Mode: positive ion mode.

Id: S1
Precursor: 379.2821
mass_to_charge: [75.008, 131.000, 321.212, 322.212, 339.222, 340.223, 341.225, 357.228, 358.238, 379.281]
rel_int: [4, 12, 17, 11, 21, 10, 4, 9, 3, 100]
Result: Ion formula C21H40NaO4+; adduct and structure open. This ion alone may not settle the call. RT = 519 s

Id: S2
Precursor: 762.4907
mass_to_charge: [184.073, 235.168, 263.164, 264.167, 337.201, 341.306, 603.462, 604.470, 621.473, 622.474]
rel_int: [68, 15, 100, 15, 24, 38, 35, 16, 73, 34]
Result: Ion formula probably C39H73NO11P+. This scan alone may not settle the call. Confidence 0.74. RT = 524 s.
Peaks: 184.073 = C5H15NO4P+; 235.168 = C15H23O2+; 263.164 = C16H23O3+; 337.201 = C19H29O5+; 341.306 = C24H39N+•; 603.462 = C37H63O6+ (loss of C2H10NO5P); 604.470 = C33H67NO6P+ (loss of C6H6O5); 621.473 = C37H65O7+ (loss of C2H8NO4P)

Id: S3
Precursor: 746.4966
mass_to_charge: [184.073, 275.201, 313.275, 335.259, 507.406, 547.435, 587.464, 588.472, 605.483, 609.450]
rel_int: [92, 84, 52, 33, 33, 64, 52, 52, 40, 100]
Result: Ion formula probably C39H73NO10P+. Confidence 0.51. RT = 525 s.
Peaks: 184.073 = C5H15NO4P+; 275.201 = C18H27O2+; 313.275 = C22H35N+•; 335.259 = C24H33N+•; 547.435 = C34H59O5+ (loss of C5H14NO5P); 587.464 = C37H63O5+ (loss of C2H10NO5P); 588.472 = C33H67NO5P+ (loss of C6H6O5); 609.450 = C35H64NO5P+•

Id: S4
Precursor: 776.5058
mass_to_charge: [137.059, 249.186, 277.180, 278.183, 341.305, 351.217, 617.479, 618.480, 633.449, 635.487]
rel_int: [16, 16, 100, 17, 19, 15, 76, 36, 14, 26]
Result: Ion formula probably C40H75NO11P+. Confidence 0.79. RT = 534 s.
Peaks: 137.059 = C8H9O2+; 277.180 = C17H25O3+; 341.305 = C21H41O3+; 351.217 = C20H31O5+; 635.487 = C38H67O7+ (loss of C2H8NO4P)

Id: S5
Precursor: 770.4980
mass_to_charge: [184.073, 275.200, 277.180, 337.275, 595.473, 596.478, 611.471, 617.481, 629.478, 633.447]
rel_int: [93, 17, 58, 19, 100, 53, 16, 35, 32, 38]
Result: Ion formula probably C41H73NO10P+. Confidence 0.86. RT = 534 s.
Peaks: 184.073 = C5H15NO4P+; 275.200 = C18H27O2+; 277.180 = C17H25O3+; 337.275 = C24H35N+•; 596.478 = C35H67NO4P+ (loss of C6H6O6); 629.478 = C39H65O6+ (loss of C2H8NO4P); 633.447 = C34H66O8P+ (loss of C7H7NO2)

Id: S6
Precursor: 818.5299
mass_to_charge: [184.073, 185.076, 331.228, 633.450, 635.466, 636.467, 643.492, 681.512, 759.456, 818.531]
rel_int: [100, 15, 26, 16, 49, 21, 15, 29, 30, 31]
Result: Ion formula probably C44H78NNaO9P+. Likely class: Glycerophospholipids. Confidence 0.89. RT = 536 s.
Peaks: 331.228 = C24H29N+•; 633.450 = C41H61O5+ (loss of C3H17NNaO4P); 759.456 = C41H69NaO9P+ (loss of C3H9N); 818.531 = C44H78NNaO9P+ (precursor)

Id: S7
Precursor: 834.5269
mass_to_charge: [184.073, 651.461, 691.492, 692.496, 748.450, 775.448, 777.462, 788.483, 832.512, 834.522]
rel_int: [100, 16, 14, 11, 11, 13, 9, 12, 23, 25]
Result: Probably PC 38:8;O2, C46H76NO10P, as [M+H]+. Confidence 0.74. RT = 539 s.
Peaks: 184.073 = C5H15NO4P+; 651.461 = C41H63O6+ (loss of C5H14NO4P); 691.492 = C44H67O6+ (loss of C2H10NO4P); 748.450 = C41H67NO9P+ (loss of C5H10O); 775.448 = C43H68O10P+ (loss of C3H9N); 788.483 = C44H71NO9P+ (loss of C2H6O); 834.522 = C46H77NO10P+ (precursor)

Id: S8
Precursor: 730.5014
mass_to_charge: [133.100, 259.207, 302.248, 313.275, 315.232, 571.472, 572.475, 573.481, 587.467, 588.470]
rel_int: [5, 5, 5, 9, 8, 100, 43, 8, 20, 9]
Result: Ion formula probably C39H73NO9P+. Confidence 0.65. RT = 552 s.
Peaks: 133.100 = C10H13+; 302.248 = C20H32NO+; 315.232 = C21H31O2+; 571.472 = C37H63O4+ (loss of C2H10NO5P); 587.467 = C37H63O5+ (loss of C2H10NO4P)

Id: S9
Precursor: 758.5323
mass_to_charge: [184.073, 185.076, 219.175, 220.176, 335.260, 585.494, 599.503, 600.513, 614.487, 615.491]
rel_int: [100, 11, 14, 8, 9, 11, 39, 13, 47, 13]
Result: Likely formula C41H76NO9P ([M+H]+, ion C41H77NO9P+). Confidence 0.79. RT = 561 s.
Peaks: 184.073 = C5H15NO4P+; 219.175 = C15H23O+; 599.503 = C39H67O4+ (loss of C2H10NO5P); 614.487 = C35H69NO5P+ (loss of C6H8O4)

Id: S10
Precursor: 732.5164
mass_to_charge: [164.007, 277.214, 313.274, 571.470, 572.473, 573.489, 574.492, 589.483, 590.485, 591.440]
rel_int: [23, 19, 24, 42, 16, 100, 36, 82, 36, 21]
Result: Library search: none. No formula scored well. RT = 572 s

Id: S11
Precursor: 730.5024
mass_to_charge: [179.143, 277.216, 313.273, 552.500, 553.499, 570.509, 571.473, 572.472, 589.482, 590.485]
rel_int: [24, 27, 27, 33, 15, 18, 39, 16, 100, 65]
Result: Ion formula probably C39H73NO9P+. This scan alone may not settle the call. Confidence 0.86. RT = 574 s.
Peaks: 179.143 = C12H19O+; 277.216 = C18H29O2+; 313.273 = C19H37O3+; 570.509 = C34H68NO5+ (loss of C5H5O4P); 589.482 = C37H65O5+ (loss of C2H8NO4P); 590.485 = C37H66O5+•

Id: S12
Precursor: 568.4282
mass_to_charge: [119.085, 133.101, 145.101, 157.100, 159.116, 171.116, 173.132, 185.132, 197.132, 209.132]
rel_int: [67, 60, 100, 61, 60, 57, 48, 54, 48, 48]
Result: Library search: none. Formula candidates: C36H59NO2P+, score 0.13. By mass alone: 173.132 C13H17+, 171.116 C13H15+, 159.116 C12H15+, 157.100 C12H13+, 145.101 C11H13+, 133.101 C10H13+, 119.085 C9H11+. RT = 582 s

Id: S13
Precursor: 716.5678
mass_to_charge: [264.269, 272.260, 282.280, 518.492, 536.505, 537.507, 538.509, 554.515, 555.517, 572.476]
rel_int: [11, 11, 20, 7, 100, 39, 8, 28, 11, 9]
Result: Ion formula probably C40H78NO9+. This scan alone may not settle the call. RT = 606 s

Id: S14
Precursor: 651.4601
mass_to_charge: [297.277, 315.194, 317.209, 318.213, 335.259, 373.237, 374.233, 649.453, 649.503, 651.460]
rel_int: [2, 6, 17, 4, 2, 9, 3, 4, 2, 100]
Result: Ion formula probably C39H64NaO6+. RT = 617 s.
Peaks: 297.277 = C19H37O2+; 315.194 = C20H27O3+; 373.237 = C23H33O4+; 651.460 = C39H64NaO6+ (precursor)

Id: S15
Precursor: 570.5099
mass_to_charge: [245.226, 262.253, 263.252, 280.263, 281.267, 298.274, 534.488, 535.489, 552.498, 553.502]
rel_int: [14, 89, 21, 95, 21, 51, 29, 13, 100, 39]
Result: Likely formula C34H67NO5 ([M+H]+, ion C34H68NO5+). Confidence 0.99. RT = 619 s.
Peaks: 245.226 = C18H29+; 262.253 = C18H32N+; 280.263 = C18H34NO+; 298.274 = C18H36NO2+; 534.488 = C34H64NO3+ (loss of 2 H2O); 552.498 = C34H66NO4+ (loss of H2O)

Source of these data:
Source given for the study: food metagenome
Mass spectrometer: maXis
Preparation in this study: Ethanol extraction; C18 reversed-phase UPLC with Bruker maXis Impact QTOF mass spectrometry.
Run details: extract: ethanol; method: C18 RP-UPLC, Bruker maXis Impact QTOF; material: food
Dataset: ONR - Human Diet - QTOF
